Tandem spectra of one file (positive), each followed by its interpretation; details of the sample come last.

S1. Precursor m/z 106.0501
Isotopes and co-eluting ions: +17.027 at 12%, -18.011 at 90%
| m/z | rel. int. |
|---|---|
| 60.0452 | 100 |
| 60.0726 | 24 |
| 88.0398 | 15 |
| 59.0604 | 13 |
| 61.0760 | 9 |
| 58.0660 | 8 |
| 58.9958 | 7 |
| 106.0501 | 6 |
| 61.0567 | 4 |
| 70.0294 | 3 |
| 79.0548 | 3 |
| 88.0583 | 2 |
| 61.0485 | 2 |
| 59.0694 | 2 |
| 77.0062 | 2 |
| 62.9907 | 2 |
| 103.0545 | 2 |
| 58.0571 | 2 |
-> Likely SERINE, NC(CO)C(=O)O (C3H7NO3, [M+H]+). This scan alone may not settle the call. Observed at 8.8 min. Energy setting: 30.
Peak assignments: 60.0452 C2H6NO+ (CH2O2 lost); 88.0398 C3H6NO2+ (H2O lost); 106.0501 C3H8NO3+ precursor
Ranked candidates for C3H7NO3 [M+H]+: SERINE, NC(CO)C(=O)O 0.73; other 0.27

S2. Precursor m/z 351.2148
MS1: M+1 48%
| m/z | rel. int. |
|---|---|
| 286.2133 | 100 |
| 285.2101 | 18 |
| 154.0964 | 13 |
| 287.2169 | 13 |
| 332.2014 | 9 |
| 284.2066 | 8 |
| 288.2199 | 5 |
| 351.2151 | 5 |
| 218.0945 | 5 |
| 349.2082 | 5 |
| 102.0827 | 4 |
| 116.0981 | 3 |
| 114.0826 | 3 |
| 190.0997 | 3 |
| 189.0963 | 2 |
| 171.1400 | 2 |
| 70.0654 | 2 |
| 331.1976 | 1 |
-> Tentative formulas, best first: C20H31O5+, score 0.37. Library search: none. Observed at 8.8 min. Energy setting: 30.

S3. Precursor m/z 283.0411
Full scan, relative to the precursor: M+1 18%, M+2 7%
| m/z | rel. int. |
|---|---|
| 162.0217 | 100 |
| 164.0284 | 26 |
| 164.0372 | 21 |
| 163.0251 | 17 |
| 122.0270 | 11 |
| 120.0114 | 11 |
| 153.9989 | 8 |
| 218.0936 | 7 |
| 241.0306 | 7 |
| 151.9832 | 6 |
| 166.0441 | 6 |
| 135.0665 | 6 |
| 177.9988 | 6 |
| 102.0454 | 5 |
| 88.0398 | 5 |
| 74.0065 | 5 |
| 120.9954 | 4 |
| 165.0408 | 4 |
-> Likely n-monoacetylcystine, CC(=O)NC(CSSCC(N)C(=O)O)C(=O)O (C8H14N2O5S2, [M+H]+). Likely class: Carboxylic acids and derivatives. Observed at 8.8 min. Energy setting: 30.
Peak assignments: 74.0065 C2H4NS+; 88.0398 C3H6NO2+; 120.0114 C3H6NO2S+; 120.9954 C3H5O3S+; 122.0270 C3H8NO2S+; 151.9832 C3H6NO2S2+; 153.9989 C3H8NO2S2+; 162.0217 C5H8NO3S+; 164.0372 C5H10NO3S+; 177.9988 C5H8NO2S2+; 241.0306 C6H13N2O4S2+ (C2H2O lost)
Ranked candidates for C8H14N2O5S2 [M+H]+: n-monoacetylcystine, CC(=O)NC(CSSCC(N)C(=O)O)C(=O)O 0.71; other 0.29

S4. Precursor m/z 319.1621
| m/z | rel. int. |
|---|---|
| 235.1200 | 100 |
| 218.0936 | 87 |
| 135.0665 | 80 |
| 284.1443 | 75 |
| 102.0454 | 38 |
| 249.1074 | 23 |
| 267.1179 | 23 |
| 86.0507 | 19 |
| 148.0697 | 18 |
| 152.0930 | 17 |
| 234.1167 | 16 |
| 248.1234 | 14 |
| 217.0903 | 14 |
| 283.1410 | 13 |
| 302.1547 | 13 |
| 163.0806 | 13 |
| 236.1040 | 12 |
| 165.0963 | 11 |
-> Mass differences fit 2 H2O to 283.1410. Low-mass fragments fit 152.0930 C6H10N5+, 135.0665 C6H7N4+. No confident formula. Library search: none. Observed at 8.8 min. Energy setting: 30.

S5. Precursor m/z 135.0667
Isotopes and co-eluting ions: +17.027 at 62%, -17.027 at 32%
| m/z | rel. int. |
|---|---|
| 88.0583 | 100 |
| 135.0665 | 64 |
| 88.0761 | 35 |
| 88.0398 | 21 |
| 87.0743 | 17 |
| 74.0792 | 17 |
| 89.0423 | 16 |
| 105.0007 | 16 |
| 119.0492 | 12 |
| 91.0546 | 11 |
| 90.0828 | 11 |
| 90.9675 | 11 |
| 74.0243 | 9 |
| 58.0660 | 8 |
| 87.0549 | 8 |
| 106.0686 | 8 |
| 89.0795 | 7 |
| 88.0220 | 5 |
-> Low-mass fragments fit 91.0546 C7H7+. No confident formula. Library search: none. Observed at 8.8 min. Energy setting: 30.

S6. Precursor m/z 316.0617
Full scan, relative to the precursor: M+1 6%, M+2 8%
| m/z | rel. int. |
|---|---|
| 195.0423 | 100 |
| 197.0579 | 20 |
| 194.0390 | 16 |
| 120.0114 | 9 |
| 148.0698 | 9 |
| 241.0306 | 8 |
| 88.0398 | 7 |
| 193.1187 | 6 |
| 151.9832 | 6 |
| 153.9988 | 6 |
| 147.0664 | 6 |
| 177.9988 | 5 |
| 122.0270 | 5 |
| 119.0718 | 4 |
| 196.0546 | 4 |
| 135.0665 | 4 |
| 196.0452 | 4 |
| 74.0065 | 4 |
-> Low-mass fragments fit 147.0664 C7H7N4+, 88.0398 C3H6NO2+. No confident formula. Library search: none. Observed at 8.9 min. Energy setting: 30.

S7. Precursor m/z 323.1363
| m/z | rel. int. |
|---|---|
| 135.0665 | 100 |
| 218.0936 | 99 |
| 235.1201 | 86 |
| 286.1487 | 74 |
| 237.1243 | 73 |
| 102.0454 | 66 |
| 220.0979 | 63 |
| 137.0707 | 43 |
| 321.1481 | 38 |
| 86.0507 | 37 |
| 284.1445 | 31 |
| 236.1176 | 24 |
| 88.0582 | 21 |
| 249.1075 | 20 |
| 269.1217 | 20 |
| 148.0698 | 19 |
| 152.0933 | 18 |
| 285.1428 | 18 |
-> Low-mass fragments fit 152.0933 C6H10N5+, 137.0707 C7H9N2O+, 135.0665 C6H7N4+. No confident formula. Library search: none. Observed at 8.9 min. Energy setting: 30.

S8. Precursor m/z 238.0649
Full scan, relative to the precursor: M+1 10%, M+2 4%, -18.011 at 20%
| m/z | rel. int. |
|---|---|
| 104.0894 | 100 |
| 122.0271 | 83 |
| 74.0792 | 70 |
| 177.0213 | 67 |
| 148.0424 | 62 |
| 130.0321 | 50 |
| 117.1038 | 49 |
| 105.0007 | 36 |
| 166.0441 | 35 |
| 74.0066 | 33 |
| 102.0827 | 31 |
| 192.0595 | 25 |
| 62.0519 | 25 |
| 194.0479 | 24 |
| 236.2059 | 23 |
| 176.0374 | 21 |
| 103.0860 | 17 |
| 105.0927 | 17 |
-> Mass differences fit CH2O2 to 192.0595. No confident formula. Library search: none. Observed at 8.9 min. Energy setting: 30.

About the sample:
Species: Mus musculus gut microbiota
MS platform: Thermo Q Exactive Orbitrap
Study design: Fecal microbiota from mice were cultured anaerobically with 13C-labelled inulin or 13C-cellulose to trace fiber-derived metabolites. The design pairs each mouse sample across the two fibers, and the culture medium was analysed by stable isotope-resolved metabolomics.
Sample metadata: time: 24 h; method: HILIC positive mode; material: culture medium of fecal microbiota; treatment: 13C-inulin; dose: 4 g/L
Study: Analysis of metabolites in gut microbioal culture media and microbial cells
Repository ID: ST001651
